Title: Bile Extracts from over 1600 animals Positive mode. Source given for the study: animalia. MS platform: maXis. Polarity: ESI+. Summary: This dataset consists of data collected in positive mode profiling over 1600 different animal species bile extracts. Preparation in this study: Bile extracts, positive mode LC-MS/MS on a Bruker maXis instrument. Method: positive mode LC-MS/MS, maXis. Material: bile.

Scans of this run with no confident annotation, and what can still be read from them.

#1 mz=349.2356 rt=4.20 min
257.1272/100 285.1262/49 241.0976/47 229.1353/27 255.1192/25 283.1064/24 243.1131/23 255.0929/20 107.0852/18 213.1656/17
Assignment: Ion formula probably C21H33O4+. Much of the strong signal is not assigned to this ion.

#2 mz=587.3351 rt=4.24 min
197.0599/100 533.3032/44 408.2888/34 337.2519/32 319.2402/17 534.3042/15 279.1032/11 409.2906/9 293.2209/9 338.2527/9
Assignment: Mass differences fit 3 H2O to 533.3032. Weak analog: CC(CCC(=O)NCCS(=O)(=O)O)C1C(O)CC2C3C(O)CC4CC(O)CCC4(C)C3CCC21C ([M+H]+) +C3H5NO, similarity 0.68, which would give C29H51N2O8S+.

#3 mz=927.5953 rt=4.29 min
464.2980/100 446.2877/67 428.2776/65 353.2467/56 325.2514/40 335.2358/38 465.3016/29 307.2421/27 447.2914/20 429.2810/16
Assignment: Ion formula probably C52H83N2O12+. Class: Steroids and steroid derivatives. (p = 0.86).
Peak assignments: 307.2421 = C23H31+; 428.2776 = C26H38NO4+

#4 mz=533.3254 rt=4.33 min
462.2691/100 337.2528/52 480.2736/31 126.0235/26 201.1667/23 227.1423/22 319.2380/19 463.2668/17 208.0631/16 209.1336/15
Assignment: [M+NH4]+ of C26H45NO7S; probably Taurocholic acid, CC(CCC(=O)NCCS(=O)(=O)O)C1CCC2C3C(O)CC4CC(O)CCC4(C)C3CC(O)C12C or a near isomer. Class: Steroids and steroid derivatives. (p = 0.79).
Ranked candidates for C26H45NO7S [M+NH4]+: CC(CCC(=O)NCCS(=O)(=O)O)C1CCC2C3(O)CCC4CC(O)CCC4(C)C3CC(O)C12C 10%; Taurocholic acid, CC(CCC(=O)NCCS(=O)(=O)O)C1CCC2C3C(O)CC4CC(O)CCC4(C)C3CC(O)C12C 7%; CC(CC(O)C(=O)NCCS(=O)(=O)O)C1CCC2C3C(O)CC4CC(O)CCC4(C)C3CCC12C 6%; CC(CCC(=O)NCCS(=O)(=O)O)C1CCC2C3CC(O)C4CC(O)CCC4(C)C3CC(O)C12C 4%; not listed 73%
Peak assignments: 126.0235 = C2H8NO3S+; 201.1667 = C12H25S+; 208.0631 = C7H14NO4S+; 227.1423 = C16H19O+; 319.2380 = C19H31N2O2+; 462.2691 = C26H40NO4S+ (H9NO3 lost); 463.2668 = C25H39N2O4S+ (CH10O3 lost)

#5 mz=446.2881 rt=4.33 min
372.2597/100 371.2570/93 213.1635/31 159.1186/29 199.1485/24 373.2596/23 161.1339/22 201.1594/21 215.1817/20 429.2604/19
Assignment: The ion is C26H40NO5+. This scan alone may not settle the call.

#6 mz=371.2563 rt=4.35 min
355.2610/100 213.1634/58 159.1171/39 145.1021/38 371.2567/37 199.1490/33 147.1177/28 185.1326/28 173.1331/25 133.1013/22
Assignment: The ion is C24H35O3+. Class: Steroids and steroid derivatives. (p = 1.00).
Peak assignments: 133.1013 = C10H13+; 145.1021 = C11H13+; 147.1177 = C11H15+; 159.1171 = C12H15+; 173.1331 = C13H17+; 185.1326 = C14H17+; 199.1490 = C15H19+; 213.1634 = C16H21+; 371.2567 = C24H35O3+ (precursor)

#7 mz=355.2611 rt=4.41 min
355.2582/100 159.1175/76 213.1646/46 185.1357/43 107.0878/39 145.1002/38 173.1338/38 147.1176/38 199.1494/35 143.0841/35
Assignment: Low-mass fragments fit 159.1175 C12H15+, 147.1176 C11H15+.

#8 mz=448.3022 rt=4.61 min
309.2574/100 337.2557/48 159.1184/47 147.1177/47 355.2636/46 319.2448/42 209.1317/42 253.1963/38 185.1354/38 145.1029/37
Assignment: Ion formula probably C24H43NNaO5+. This ion alone may not settle the call. (p = 0.90).
Peak assignments: 147.1177 = C11H15+; 159.1184 = C12H15+

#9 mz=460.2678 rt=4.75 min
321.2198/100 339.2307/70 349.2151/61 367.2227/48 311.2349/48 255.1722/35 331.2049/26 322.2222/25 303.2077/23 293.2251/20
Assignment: C26H38NO6+; most likely C26H37NO6 as [M+H]+. No structure assigned. (p = 0.79).
Ranked candidates for C26H37NO6 [M+H]+: Glycodehydrocholic acid, CC(CCC(=O)NCC(=O)O)C1CCC2C3C(=O)CC4CC(=O)CCC4(C)C3CC(=O)C12C 48%; CC(CCC(=O)NCC(=O)O)C1CCC2C3CC(=O)C4CC(=O)CCC4(C)C3CC(=O)C12C (in silico) 3%; not listed 49%
Peak assignments: 255.1722 = C18H23O+; 293.2251 = C22H29+; 311.2349 = C22H31O+; 321.2198 = C23H29O+; 331.2049 = C24H27O+; 339.2307 = C23H31O2+; 349.2151 = C24H29O2+

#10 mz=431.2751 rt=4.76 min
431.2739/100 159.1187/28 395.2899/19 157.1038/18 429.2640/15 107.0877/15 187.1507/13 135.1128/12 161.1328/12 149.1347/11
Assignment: Ion formula probably C24H40NaO5+.

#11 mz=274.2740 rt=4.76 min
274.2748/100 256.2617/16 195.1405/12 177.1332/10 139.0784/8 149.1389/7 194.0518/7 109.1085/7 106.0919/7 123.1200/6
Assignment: Ion formula probably C16H36NO2+.

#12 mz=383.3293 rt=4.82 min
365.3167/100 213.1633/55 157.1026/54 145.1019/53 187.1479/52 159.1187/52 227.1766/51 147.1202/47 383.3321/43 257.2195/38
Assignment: The ion is C27H43O+. Class: Steroids and steroid derivatives. (p = 1.00).
Ranked candidates for C27H42O [M+H]+: 7-dehydrodesmosterol, CC(C)=CCCC(C)C1CCC2C3=CC=C4CC(O)CCC4(C)C3CCC21C 27%; C=C(C)CC=CC(C)C1CCC2C3CC=C4CC(O)CCC4(C)C3CCC12C 8%; 5,7,22-Cholestatrien-3beta-ol, CC(C)CC=CC(C)C1CCC2C3=CC=C4CC(O)CCC4(C)C3CCC21C 6%; not listed 59%
Peak assignments: 145.1019 = C11H13+; 157.1026 = C12H13+; 187.1479 = C14H19+; 213.1633 = C16H21+; 383.3321 = C27H43O+ (precursor)

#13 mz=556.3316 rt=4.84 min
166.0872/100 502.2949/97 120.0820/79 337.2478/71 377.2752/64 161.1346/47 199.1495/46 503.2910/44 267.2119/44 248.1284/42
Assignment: Tentatively CC(CCC(O)C(C)C(=O)NCCS(=O)(=O)O)C1CCC2C3C(O)CC4CC(O)CCC4(C)C3CC(O)C12C or a related isomer (C29H51NO8S, [M+H-H2O]+). Class: Steroids and steroid derivatives. This scan alone may not settle the call. (p = 0.64).
Peak assignments: 120.0820 = C8H10N+; 161.1346 = C9H21S+; 166.0872 = C9H12NO2+; 199.1495 = C15H19+; 248.1284 = C14H18NO3+

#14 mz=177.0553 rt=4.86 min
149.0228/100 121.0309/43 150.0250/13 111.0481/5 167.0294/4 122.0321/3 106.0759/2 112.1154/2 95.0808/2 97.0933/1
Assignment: [M+H-H2O]+ of C10H10O4; best candidate, uncertain: Monoethyl phthalate, CCOC(=O)c1ccccc1C(=O)O. This scan alone may not settle the call. (p = 0.52).
Ranked candidates for C10H10O4 [M+H-H2O]+: Monoethyl phthalate, CCOC(=O)c1ccccc1C(=O)O 52%; not listed 48%
Peak assignments: 149.0228 = C8H5O3+ (C2H4 lost)

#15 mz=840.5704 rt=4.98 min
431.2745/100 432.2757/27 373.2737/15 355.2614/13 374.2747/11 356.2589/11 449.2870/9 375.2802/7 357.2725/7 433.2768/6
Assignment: Ion formula probably C48H80NaO10+. The selected precursor is its M+1 isotope peak. (p = 0.89)

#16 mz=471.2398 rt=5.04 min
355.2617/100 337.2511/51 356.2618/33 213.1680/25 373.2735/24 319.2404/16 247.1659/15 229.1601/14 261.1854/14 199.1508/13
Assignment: The ion is C24H39O7S+. Much of the strong signal is not assigned to this ion.

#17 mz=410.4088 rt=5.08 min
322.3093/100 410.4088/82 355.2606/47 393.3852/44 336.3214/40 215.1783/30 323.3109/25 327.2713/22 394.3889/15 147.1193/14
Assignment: Likely the lipid FA 18:1 amide of spermidine (C25H51N3O, [M+H]+). (p = 0.76).
Peak assignments: 215.1783 = C16H23+; 322.3093 = C21H40NO+ (C4H12N2 lost); 393.3852 = C25H49N2O+ (NH3 lost); 410.4088 = C25H52N3O+ (precursor)

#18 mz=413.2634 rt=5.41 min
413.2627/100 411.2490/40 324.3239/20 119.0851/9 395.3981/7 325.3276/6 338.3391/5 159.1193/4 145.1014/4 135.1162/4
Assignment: The ion is C24H38NaO4+. This scan alone may not settle the call.

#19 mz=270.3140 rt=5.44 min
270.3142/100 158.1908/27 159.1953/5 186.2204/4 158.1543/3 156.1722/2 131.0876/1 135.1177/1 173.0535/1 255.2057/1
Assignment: Low-mass fragments fit 158.1908 C10H24N+. Ranked ion formulas (unconfirmed): C18H40N+ (34% of fragment height).

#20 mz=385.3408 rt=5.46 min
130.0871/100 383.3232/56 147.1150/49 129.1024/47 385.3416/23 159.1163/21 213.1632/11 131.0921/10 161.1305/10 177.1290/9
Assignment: Tentatively Lys-C16:0, CCCCCCCCCCCCCCCC(=O)NC(CCCCN)C(=O)O or a related isomer (C22H44N2O3, [M+H]+). Class: Carboxylic acids and derivatives. (p = 0.59).
Ranked candidates for C22H44N2O3 [M+H]+: 2-amino-6-(hexadecanoylamino)hexanoic acid, CCCCCCCCCCCCCCCC(=O)NCCCCC(N)C(=O)O 21%; Lys-C16:0, CCCCCCCCCCCCCCCC(=O)NC(CCCCN)C(=O)O 15%; not listed 64%
Peak assignments: 129.1024 = C6H13N2O+; 130.0871 = C6H12NO2+; 159.1163 = C12H15+; 177.1290 = C12H17O+; 385.3416 = C22H45N2O3+ (precursor)

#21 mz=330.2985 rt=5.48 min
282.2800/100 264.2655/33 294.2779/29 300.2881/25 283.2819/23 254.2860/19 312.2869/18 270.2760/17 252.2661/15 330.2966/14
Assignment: Mass differences fit CH2O to 300.2881, 2 H2O to 294.2779.

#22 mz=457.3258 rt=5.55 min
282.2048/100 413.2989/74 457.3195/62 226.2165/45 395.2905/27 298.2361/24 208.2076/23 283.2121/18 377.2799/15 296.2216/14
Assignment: Ranked ion formulas (unconfirmed): C24H45N2O6+ (85% of fragment height).

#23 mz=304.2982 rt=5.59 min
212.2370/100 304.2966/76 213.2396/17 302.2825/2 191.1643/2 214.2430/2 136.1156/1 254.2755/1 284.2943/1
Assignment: Ranked ion formulas (unconfirmed): C21H38N+ (54% of fragment height).

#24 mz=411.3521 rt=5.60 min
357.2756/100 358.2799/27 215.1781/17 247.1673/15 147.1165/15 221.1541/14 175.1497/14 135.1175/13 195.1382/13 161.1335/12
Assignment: Low-mass fragments fit 161.1335 C12H17+, 135.1175 C10H15+.

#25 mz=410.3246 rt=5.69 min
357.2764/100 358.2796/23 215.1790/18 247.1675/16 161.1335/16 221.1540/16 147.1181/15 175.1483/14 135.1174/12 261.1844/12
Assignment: The ion is C24H44NO4+. Class: Steroids and steroid derivatives. (p = 0.98).
Ranked candidates for C24H40O4 [M+NH4]+: Deoxycholic acid, CC(CCC(=O)O)C1CCC2C3CCC4CC(O)CCC4(C)C3CC(O)C12C 11%; not listed 89%
Peak assignments: 135.1174 = C10H15+; 147.1181 = C11H15+; 161.1335 = C12H17+; 175.1483 = C13H19+; 215.1790 = C16H23+; 221.1540 = C14H21O2+; 357.2764 = C24H37O2+ (2 H2O + NH3 lost)

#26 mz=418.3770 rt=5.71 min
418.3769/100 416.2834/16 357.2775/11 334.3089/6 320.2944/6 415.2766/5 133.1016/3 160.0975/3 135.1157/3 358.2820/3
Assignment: Low-mass fragments fit 133.1016 C10H13+.

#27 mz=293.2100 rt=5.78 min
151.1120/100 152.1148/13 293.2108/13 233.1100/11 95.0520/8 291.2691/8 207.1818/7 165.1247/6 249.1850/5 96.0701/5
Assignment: Ion formula probably C18H29O3+. (p = 0.54).
Peak assignments: 151.1120 = C10H15O+; 249.1850 = C16H25O2+ (C2H4O lost); 293.2108 = C18H29O3+ (precursor)

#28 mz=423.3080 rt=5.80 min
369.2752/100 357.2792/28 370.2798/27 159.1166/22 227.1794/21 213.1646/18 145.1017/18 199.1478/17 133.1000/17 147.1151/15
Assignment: C25H43O5+; most likely C25H42O5 as [M+H]+. No structure assigned. Class: Steroids and steroid derivatives. (p = 0.94).
Peak assignments: 133.1000 = C10H13+; 145.1017 = C11H13+; 159.1166 = C12H15+; 199.1478 = C15H19+; 213.1646 = C16H21+; 227.1794 = C17H23+; 357.2792 = C24H37O2+ (CH6O3 lost)

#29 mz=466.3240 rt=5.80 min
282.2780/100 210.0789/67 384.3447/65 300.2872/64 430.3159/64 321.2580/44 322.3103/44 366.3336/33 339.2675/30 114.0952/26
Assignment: Ranked ion formulas (unconfirmed): C23H49NO6P+ (81% of fragment height).

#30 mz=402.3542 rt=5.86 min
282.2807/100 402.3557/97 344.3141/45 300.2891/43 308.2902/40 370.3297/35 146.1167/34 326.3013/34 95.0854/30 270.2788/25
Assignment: Mass differences fit CH4O to 370.3297. Ranked ion formulas (unconfirmed): C23H48NO4+ (64% of fragment height). If C23H48NO4+: peaks explained: 370.3297 C22H44NO3+, 344.3141 C20H42NO3+, 300.2891 C18H38NO2+, 282.2807 C18H36NO+, 270.2788 C17H36NO+, 146.1167 C7H16NO2+, 95.0854 C7H11+.

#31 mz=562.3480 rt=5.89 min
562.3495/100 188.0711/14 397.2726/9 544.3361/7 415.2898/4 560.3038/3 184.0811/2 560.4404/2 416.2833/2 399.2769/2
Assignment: Tentatively Phe-DCA, CC(CCC(=O)NC(Cc1ccccc1)C(=O)O)C1CCC2C3CCC4CC(O)CCC4(C)C3CC(O)C12C or a related isomer (C33H49NO5, [M+Na]+). (p = 0.60).
Ranked candidates for C33H49NO5 [M+Na]+: Phe-DCA, CC(CCC(=O)NC(Cc1ccccc1)C(=O)O)C1CCC2C3CCC4CC(O)CCC4(C)C3CC(O)C12C 22%; Phenylalanine conjugated chenodeoxycholic acid, CC(CCC(=O)NC(Cc1ccccc1)C(=O)O)C1CCC2C3C(O)CC4CC(O)CCC4(C)C3CCC12C 5%; COC(=O)C(NC(=O)CCC(C)C1CCC2C3CCC4CC(O)CCC4(C)C3CC(O)C12C)c1ccccc1 4%; not listed 69%
Peak assignments: 188.0711 = C11H10NO2+; 416.2833 = C25H38NO4+; 544.3361 = C33H47NNaO4+ (H2O lost); 562.3495 = C33H49NNaO5+ (precursor)

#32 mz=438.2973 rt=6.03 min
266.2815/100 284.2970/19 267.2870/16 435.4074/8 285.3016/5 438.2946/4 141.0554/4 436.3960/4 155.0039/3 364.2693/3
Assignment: The ion is C21H45NO6P+. This scan alone may not settle the call.

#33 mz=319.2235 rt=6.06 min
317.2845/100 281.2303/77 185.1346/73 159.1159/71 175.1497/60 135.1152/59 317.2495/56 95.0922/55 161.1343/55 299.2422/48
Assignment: Ion formula probably C20H31O3+. This scan alone may not settle the call.

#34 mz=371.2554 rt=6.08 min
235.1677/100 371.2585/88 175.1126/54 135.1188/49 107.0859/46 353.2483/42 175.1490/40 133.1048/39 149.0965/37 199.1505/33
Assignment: Likely 3-oxochola-4,6-dien-24-oate, CC(CCC(=O)O)C1CCC2C3C=CC4=CC(=O)CCC4(C)C3CCC12C (C24H34O3, [M+H]+). Class: Steroids and steroid derivatives. (p = 0.81).
Ranked candidates for C24H34O3 [M+H]+: 3-oxochola-4,6-dien-24-oate, CC(CCC(=O)O)C1CCC2C3C=CC4=CC(=O)CCC4(C)C3CCC12C 81%; C=CCC1CC2=CC(=O)CCC2(C)C2CCC3(C)C(CC(=O)O)CCC3C12 3%; not listed 16%
Peak assignments: 107.0859 = C8H11+; 149.0965 = C10H13O+; 175.1126 = C12H15O+; 175.1490 = C13H19+; 235.1677 = C15H23O2+; 353.2483 = C24H33O2+ (H2O lost); 371.2585 = C24H35O3+ (precursor)
